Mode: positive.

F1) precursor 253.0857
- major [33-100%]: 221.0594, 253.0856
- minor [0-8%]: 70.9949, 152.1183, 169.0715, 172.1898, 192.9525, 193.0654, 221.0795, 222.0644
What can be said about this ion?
Formula candidates: C16H13O3+ (39% of fragment height). Mass differences fit CH4O to 221.0594. tR 749 s.

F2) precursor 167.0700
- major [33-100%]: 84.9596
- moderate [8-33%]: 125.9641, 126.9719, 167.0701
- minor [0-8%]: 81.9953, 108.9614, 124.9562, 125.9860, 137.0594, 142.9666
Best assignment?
Best ion formula, uncertain: C9H11O3+. Another ion of the same compound would help confirm this. Much of the strong signal is not assigned to this ion. tR 874 s.

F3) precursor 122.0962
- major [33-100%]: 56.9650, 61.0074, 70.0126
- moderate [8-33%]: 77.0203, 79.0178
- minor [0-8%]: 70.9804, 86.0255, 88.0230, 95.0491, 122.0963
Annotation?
Best ion formula, uncertain: C8H12N+. The call may need more than this one scan. Much of the strong signal is not assigned to this ion. tR 896 s.

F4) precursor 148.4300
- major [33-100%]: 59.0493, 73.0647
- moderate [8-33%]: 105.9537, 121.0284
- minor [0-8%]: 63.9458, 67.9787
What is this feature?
No confident match or formula. tR 808 s.

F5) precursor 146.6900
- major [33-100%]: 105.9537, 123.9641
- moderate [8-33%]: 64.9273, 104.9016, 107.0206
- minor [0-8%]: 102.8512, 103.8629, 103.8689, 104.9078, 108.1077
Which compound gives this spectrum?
Reads as inorganic or metal-containing ion. tR 808 s.

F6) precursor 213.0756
- major [33-100%]: 107.0492 [C7H7O+], 131.9298, 154.0627 [C8H10O3+•], 167.0700 [C9H11O3+]
- moderate [8-33%]: 125.0595 [C7H9O2+], 135.0802 [C9H11O+], 140.0464 [C7H8O3+•], 151.0387 [C8H7O3+], 155.0697 [C8H11O3+], 163.0752
Which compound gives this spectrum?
Tentatively Danielone, COc1cc(C(=O)CO)cc(OC)c1O (C10H12O5, [M+H]+). tR 653 s.
Possible structures for C10H12O5 [M+H]+ (probability): 0.66 Danielone, COc1cc(C(=O)CO)cc(OC)c1O | 0.34 none of these

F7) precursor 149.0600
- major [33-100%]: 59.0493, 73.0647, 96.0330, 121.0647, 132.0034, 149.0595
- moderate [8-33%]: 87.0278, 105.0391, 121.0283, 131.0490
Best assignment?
Composition C9H9O2+; not identified further. tR 886 s.

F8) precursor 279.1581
- major [33-100%]: 149.0231 [C8H5O3+]
- moderate [8-33%]: 143.8619, 150.8055
- minor [0-8%]: 57.0701 [C4H9+], 135.8372, 148.1477, 149.9059, 150.0265, 161.2072, 162.2069
What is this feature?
Likely formula C16H22O4 ([M+H]+, ion C16H23O4+). tR 884 s.
Possible structures for C16H22O4 [M+H]+ (probability): 0.39 Dibutyl phthalate, CCCCOC(=O)c1ccccc1C(=O)OCCCC | 0.04 Diisobutyl phthalate, CC(C)COC(=O)c1ccccc1C(=O)OCC(C)C | 0.57 none of these

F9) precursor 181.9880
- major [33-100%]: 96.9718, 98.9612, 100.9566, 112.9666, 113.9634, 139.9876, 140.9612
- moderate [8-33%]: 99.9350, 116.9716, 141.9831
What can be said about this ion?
Reads as inorganic or metal-containing ion. tR 857 s.

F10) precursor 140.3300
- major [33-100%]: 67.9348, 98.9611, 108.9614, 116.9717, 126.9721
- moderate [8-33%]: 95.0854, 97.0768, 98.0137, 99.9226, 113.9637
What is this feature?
No confident match or formula. tR 876 s.

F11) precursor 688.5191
- major [33-100%]: 75.0260, 89.0597 [C4H9O2+], 133.0859 [C6H13O3+]
- moderate [8-33%]: 57.0701 [C4H9+], 117.0730, 286.2178
- minor [0-8%]: 85.1012 [C6H13+], 138.8370, 337.8742, 499.2946
Best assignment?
[M+NH4]+ of C34H70O12; a weak lead is CCCCCCCCCCCCOCCOCCOCCOCCOCCOCCOCCOCCOCCOCCOCCO or something close to it. Likely class: Organooxygen compounds. tR 678 s.
Possible structures for C34H70O12 [M+NH4]+ (probability): 0.17 CCCCCCCCCCCCOCCOCCOCCOCCOCCOCCOCCOCCOCCOCCOCCO | 0.83 none of these

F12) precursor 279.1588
- major [33-100%]: 149.0231 [C8H5O3+]
- moderate [8-33%]: 143.8567, 150.8075
- minor [0-8%]: 57.0700 [C4H9+], 129.8756, 135.8235, 138.9528, 138.9620, 143.8670, 150.0265
Which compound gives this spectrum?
Likely formula C16H22O4 ([M+H]+, ion C16H23O4+). Likely class: Benzene and substituted derivatives. tR 767 s.
Possible structures for C16H22O4 [M+H]+ (probability): 0.30 Dibutyl phthalate, CCCCOC(=O)c1ccccc1C(=O)OCCCC | 0.08 Diisobutyl phthalate, CC(C)COC(=O)c1ccccc1C(=O)OCC(C)C | 0.04 Octyl hydrogen phthalate, CCCCCCCCOC(=O)c1ccccc1C(=O)O | 0.58 none of these

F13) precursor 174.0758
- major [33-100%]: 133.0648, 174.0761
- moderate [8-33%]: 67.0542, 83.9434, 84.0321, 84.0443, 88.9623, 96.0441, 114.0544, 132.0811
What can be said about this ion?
Best ion formula, uncertain: C7H12NO4+. The call may need more than this one scan. tR 677 s.

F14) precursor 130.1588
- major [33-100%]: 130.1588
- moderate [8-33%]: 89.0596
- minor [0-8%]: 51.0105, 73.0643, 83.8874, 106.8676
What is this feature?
Best ion formula, uncertain: C8H20N+. tR 795 s.

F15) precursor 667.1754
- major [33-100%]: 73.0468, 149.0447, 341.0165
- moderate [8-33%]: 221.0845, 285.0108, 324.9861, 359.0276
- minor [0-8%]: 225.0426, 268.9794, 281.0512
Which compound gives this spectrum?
Reads as siloxane background ion. tR 861 s.

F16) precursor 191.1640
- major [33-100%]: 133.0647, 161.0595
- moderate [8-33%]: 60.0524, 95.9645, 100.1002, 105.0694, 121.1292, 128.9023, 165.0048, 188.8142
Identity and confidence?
Composition C10H23O3+; not identified further. A better scan would help confirm this. Much of the strong signal is not assigned to this ion. tR 742 s.

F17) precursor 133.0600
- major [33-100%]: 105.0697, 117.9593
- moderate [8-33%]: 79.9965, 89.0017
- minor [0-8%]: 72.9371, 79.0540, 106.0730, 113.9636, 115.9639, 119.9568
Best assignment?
Unknown. tR 877 s.

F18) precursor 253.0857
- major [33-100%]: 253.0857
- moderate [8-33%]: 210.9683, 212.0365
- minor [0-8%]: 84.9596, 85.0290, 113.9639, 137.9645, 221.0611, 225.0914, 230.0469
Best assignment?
Composition C16H13O3+; not identified further. A better scan would help confirm this. tR 879 s.

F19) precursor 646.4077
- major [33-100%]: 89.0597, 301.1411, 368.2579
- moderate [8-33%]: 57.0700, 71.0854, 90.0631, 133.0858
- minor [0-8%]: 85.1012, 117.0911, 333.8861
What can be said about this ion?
Small ions: 133.0858 C6H13O3+, 117.0911 C6H13O2+, 89.0597 C4H9O2+, 85.1012 C6H13+, 71.0854 C5H11+, 57.0700 C4H9+. Commonly read as 133.0858 (polyethylene glycol unit), 89.0597 (polyethylene glycol unit), though other structures fit. tR 670 s.

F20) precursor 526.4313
- major [33-100%]: 55.0545 [C4H7+], 59.0494 [C3H7O+], 73.0648 [C4H9O+]
- moderate [8-33%]: 131.1069 [C7H15O2+], 177.7967, 342.8283, 411.8375
- minor [0-8%]: 71.0489 [C4H7O+]
Identity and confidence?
Best ion formula, uncertain: C27H60NO8+. tR 657 s.

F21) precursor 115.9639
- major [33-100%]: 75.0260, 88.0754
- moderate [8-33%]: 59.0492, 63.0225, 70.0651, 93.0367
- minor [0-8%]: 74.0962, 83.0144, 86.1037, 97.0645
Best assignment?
Not annotated. tR 857 s.

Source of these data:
The study covers: Bacteria, Fungi
Mass spectrometer: Q Exactive Plus
Study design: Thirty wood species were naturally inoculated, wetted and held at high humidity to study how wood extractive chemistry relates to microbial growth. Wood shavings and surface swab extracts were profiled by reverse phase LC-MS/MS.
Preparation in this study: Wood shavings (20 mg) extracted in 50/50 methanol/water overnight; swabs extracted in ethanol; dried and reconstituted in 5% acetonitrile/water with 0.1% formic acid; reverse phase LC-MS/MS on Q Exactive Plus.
Material: wood shavings extract
Method: reverse phase LC-MS/MS, Q Exactive Plus
Dataset: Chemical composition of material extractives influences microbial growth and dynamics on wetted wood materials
